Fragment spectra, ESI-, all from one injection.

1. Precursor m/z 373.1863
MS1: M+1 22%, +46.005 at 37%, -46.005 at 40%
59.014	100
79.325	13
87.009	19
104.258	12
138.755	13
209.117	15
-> Composition C18H29O8-; not identified further. Observed at 8.0 min. CE 30.
Assigned peaks: 59.014 = C2H3O2-; 87.009 = C3H3O3-

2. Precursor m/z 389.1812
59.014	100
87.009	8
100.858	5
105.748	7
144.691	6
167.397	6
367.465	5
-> Composition C18H29O9-; not identified further. The spectrum may be mixed. Observed at 8.0 min. CE 30.
Assigned peaks: 59.014 = C2H3O2-; 87.009 = C3H3O3-

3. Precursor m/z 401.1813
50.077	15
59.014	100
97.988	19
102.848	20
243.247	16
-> Tentative composition C19H29O9-. The spectrum may be mixed. Observed at 8.0 min. CE 30.
Assigned peaks: 59.014 = C2H3O2-

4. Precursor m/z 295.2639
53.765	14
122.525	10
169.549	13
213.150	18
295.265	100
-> Tentative composition C19H35O2-. This ion alone may not settle the call. The spectrum may be mixed. Observed at 8.0 min. CE 30.

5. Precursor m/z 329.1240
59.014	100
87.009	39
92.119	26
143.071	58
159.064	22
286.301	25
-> Tentative composition C15H21O8-. A better scan would help confirm this. The spectrum may be mixed. Observed at 8.0 min. CE 30.
Assigned peaks: 59.014 = C2H3O2-; 87.009 = C3H3O3-; 143.071 = C7H11O3-

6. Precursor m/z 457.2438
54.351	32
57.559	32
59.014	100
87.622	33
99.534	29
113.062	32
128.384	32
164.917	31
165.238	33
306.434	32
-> Tentative composition C23H37O9-. Some main peaks are unassigned, so the spectrum may be mixed. The spectrum may be mixed. Observed at 8.0 min. CE 30.

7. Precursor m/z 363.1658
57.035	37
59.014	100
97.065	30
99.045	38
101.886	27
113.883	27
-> Tentative composition C16H27O9-. A better scan would help confirm this. The spectrum may be mixed. Observed at 8.1 min. CE 30.
Assigned peaks: 57.035 = C3H5O-; 59.014 = C2H3O2-; 97.065 = C6H9O-; 99.045 = C5H7O2-

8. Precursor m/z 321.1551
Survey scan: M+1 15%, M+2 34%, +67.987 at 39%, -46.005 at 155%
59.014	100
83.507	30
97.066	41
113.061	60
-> Tentative composition C14H25O8-. Observed at 8.1 min. CE 30.
Assigned peaks: 59.014 = C2H3O2-; 97.066 = C6H9O-; 113.061 = C6H9O2-

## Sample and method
Source: Caenorhabditis elegans
MS platform: Thermo Orbitrap ID-X Tribrid
Time: day 1 adult
Method: negative mode lipidomics, C18
Genotype: osm-8(dr170) mutant
Medium: NGM plates with OP50, 51 mM NaCl
Material: whole worms (day 1 adults)
Sample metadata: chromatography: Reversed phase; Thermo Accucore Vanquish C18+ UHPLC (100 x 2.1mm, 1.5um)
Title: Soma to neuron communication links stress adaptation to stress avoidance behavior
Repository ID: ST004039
